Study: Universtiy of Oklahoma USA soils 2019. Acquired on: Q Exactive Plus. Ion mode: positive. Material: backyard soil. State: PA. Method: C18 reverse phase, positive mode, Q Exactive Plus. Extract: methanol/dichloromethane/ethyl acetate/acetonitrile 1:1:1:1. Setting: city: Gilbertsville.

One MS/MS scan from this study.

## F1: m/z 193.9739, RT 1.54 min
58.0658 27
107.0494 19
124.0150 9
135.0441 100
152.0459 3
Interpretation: No confident formula. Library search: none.
